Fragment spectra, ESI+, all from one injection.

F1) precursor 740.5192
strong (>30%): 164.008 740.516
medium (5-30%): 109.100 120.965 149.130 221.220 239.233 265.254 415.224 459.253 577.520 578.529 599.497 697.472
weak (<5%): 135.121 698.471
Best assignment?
C39H76NNaO8P+; most likely C39H76NO8P as [M+Na]+. No structure assigned. Likely class: Glycerophospholipids. Confidence 0.87. RT = 11.4 min.
Annotated peaks: 740.516 = C39H76NNaO8P+ precursor | 698.471 = C36H70NNaO8P+ loss of C3H6 | 697.472 = C37H71NaO8P+ loss of C2H5N | 599.497 = C37H68NaO4+ loss of C2H8NO4P | 459.253 = C23H40O7P+ | 265.254 = C18H33O+ | 239.233 = C16H31O+ | 164.008 = C2H8NNaO4P+

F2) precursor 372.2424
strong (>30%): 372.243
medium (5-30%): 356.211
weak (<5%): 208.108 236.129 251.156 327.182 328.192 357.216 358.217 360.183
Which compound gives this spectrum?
[M]+ of C25H30N3, probably Gentian violet cation, CN(C)c1ccc(C(=C2C=CC(=[N+](C)C)C=C2)c2ccc(N(C)C)cc2)cc1. Likely class: Benzene and substituted derivatives. Confidence 0.87. RT = 7.2 min.
Annotated peaks: 372.243 = C25H30N3+ precursor | 356.211 = C24H26N3+ loss of CH4 | 327.182 = C23H23N2+ loss of C2H7N | 251.156 = C17H19N2+ loss of C8H11N
Structure candidates, most likely first: Gentian violet cation, CN(C)c1ccc(C(=C2C=CC(=[N+](C)C)C=C2)c2ccc(N(C)C)cc2)cc1 as [M]+ (87%) | methylrosaniline, CN(C)c1ccc(C(O)(c2ccc(N(C)C)cc2)c2ccc(N(C)C)cc2)cc1 as [M+H-H2O]+ (4%) | something else (9%)

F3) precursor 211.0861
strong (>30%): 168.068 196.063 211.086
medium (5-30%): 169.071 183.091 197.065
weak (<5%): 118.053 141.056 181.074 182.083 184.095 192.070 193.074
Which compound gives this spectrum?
[M+H]+ of C13H10N2O, probably Pyocyanin, C[n+]1c2ccccc2nc2c([O-])cccc21. Likely class: Diazanaphthalenes. Confidence 0.81. RT = 3.0 min.
Annotated peaks: 211.086 = C13H11N2O+ precursor | 183.091 = C12H11N2+ loss of CO | 181.074 = C12H9N2+ loss of CH2O
Structure candidates for C13H10N2O [M+H]+, most likely first: Pyocyanin, C[n+]1c2ccccc2nc2c([O-])cccc21 (81%) | something else (19%)

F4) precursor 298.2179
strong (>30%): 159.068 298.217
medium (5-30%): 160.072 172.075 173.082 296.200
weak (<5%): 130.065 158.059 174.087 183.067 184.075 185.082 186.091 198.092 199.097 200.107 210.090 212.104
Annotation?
[M+H]+ of C20H27NO; a weak lead is CCCCCCCCC=CCc1cc(=O)c2ccccc2[nH]1 or something close to it. Likely class: Quinolines and derivatives. Confidence 0.52. RT = 7.7 min.
Annotated peaks: 298.217 = C20H28NO+ precursor | 212.104 = C14H14NO+ loss of C6H14 | 198.092 = C13H12NO+ loss of C7H16 | 186.091 = C12H12NO+ loss of C8H16 | 184.075 = C12H10NO+ loss of C8H18 | 172.075 = C11H10NO+ loss of C9H18 | 158.059 = C10H8NO+ loss of C10H20
Structure candidates for C20H27NO [M+H]+, most likely first: CCCCCCCCC=CCc1cc(=O)c2ccccc2[nH]1 (52%) | 2-[(E)-dec-1-enyl]-1-methylquinolin-4-one, CCCCCCCCC=Cc1cc(=O)c2ccccc2n1C (6%) | 2-octyl-1-prop-1-enylquinolin-4-one, CC=Cn1c(CCCCCCCC)cc(=O)c2ccccc21 (4%) | something else (38%)

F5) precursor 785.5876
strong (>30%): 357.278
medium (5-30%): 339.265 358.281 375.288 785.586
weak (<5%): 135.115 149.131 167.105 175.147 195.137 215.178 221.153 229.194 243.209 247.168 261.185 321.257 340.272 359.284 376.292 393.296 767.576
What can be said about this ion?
Composition C48H81O8+; not identified further. This scan alone may not settle the call. Confidence 0.98. RT = 7.3 min.
Annotated peaks: 785.586 = C48H81O8+ precursor | 375.288 = C24H39O3+ | 357.278 = C24H37O2+ | 339.265 = C24H35O+ | 243.209 = C18H27+ | 215.178 = C16H23+
Structure candidates for C24H40O4 [2M+H]+, most likely first: ChenoDeoxyCholic acid, CC(CCC(=O)O)C1CCC2C3C(O)CC4CC(O)CCC4(C)C3CCC12C (30%) | Hyodeoxycholic acid, CC(CCC(=O)O)C1CCC2C3CC(O)C4CC(O)CCC4(C)C3CCC12C (5%) | something else (65%)

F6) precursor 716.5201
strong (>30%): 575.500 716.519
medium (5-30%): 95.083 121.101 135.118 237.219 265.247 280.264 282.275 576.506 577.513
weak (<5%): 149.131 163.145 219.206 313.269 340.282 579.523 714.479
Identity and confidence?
Ion formula probably C39H75NO8P+. This scan alone may not settle the call. Confidence 0.76. RT = 16.4 min.
Annotated peaks: 716.519 = C39H75NO8P+ precursor | 575.500 = C37H67O4+ loss of C2H8NO4P | 340.282 = C20H38NO3+ | 313.269 = C19H37O3+ | 282.275 = C18H36NO+ | 280.264 = C18H34NO+ | 237.219 = C16H29O+ | 149.131 = C11H17+ | 121.101 = C9H13+

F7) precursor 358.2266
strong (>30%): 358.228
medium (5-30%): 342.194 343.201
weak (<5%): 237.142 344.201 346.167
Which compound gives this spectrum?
Tentatively CNc1ccc(C(=C2C=CC(=[N+](C)C)C=C2)c2ccc(N(C)C)cc2)cc1 (C24H28N3, [M]+). Likely class: Benzene and substituted derivatives. Confidence 0.58. RT = 6.8 min.
Annotated peaks: 358.228 = C24H28N3+ precursor | 342.194 = C23H24N3+ loss of CH4
Structure candidates for C24H28N3 [M]+, most likely first: CNc1ccc(C(=C2C=CC(=[N+](C)C)C=C2)c2ccc(N(C)C)cc2)cc1 (58%) | something else (42%)

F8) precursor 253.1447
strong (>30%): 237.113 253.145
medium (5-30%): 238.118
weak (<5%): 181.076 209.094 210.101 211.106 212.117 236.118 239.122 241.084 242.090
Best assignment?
Tentatively Neutral Red Base, Cc1cc2nc3ccc(N(C)C)cc3nc2cc1N (C15H16N4, [M+H]+). Confidence 0.70. RT = 4.6 min.
Annotated peaks: 253.145 = C15H17N4+ precursor | 237.113 = C14H13N4+ loss of CH4 | 210.101 = C13H12N3+ loss of C2H5N
Structure candidates, most likely first: Neutral Red Base, Cc1cc2nc3ccc(N(C)C)cc3nc2cc1N as [M+H]+ (70%) | 2-N,2-N,10-trimethylphenazin-10-ium-2,8-diamine, CN(C)c1ccc2nc3ccc(N)cc3[n+](C)c2c1 as [M]+ (8%) | something else (22%)

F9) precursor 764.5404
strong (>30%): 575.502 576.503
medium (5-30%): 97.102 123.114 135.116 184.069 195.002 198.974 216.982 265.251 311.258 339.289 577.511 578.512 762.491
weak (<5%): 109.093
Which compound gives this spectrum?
C40H79NO10P+; most likely C40H75O10P as [M+NH4]+. No structure assigned. Likely class: Glycerophospholipids. Confidence 0.81. RT = 12.9 min.
Annotated peaks: 575.502 = C37H67O4+ loss of C3H12NO6P | 339.289 = C21H39O3+ | 311.258 = C19H35O3+ | 265.251 = C18H33O+ | 135.116 = C10H15+ | 97.102 = C7H13+

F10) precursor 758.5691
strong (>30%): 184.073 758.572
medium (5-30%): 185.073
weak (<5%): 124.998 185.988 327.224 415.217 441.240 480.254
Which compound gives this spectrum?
Tentatively the lipid PC 34:2 (C42H80NO8P, [M+H]+). Confidence 0.53. RT = 11.7 min

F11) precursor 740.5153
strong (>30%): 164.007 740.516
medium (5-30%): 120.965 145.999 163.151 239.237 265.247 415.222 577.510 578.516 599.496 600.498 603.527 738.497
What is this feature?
C39H76NNaO8P+; most likely C39H76NO8P as [M+Na]+. No structure assigned. Likely class: Glycerophospholipids. Confidence 0.87. RT = 11.9 min.
Annotated peaks: 740.516 = C39H76NNaO8P+ precursor | 599.496 = C37H68NaO4+ loss of C2H8NO4P | 265.247 = C16H34NaO+ | 239.237 = C16H31O+ | 164.007 = C2H8NNaO4P+

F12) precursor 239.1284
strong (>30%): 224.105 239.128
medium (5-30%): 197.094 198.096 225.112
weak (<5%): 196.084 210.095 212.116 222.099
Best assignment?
Ion formula probably C14H15N4+. Confidence 0.66. RT = 4.3 min.
Annotated peaks: 239.128 = C14H15N4+ precursor | 225.112 = C13H13N4+ loss of CH2 | 212.116 = C13H14N3+ loss of HCN | 196.084 = C12H10N3+ loss of C2H5N

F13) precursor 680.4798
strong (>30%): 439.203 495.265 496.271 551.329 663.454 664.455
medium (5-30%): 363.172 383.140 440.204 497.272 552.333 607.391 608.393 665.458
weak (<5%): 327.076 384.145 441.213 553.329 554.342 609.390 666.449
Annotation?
[M+NH4]+ of C42H63O4P, probably Tris(2,4-di-tert-butylphenyl)phosphate, CC(C)(C)c1ccc(OP(=O)(Oc2ccc(C(C)(C)C)cc2C(C)(C)C)Oc2ccc(C(C)(C)C)cc2C(C)(C)C)c(C(C)(C)C)c1. Likely class: Organic phosphoric acids and derivatives. Confidence 0.79. RT = 12.4 min.
Annotated peaks: 663.454 = C42H64O4P+ loss of NH3 | 607.391 = C38H56O4P+ loss of C4H11N | 551.329 = C34H48O4P+ loss of C8H19N | 495.265 = C30H40O4P+ loss of C12H27N | 439.203 = C26H32O4P+ | 383.140 = C22H24O4P+
Structure candidates for C42H63O4P [M+NH4]+, most likely first: Tris(2,4-di-tert-butylphenyl)phosphate, CC(C)(C)c1ccc(OP(=O)(Oc2ccc(C(C)(C)C)cc2C(C)(C)C)Oc2ccc(C(C)(C)C)cc2C(C)(C)C)c(C(C)(C)C)c1 (79%) | something else (21%)

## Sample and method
The study covers: Pseudomonas, Stenotrophomonas, Achromobacter
MS platform: maXis
Sample metadata: material: bacterial culture; health: cystic fibrosis lung isolate
Data set: MicrobialIsolates CFlungs
Repository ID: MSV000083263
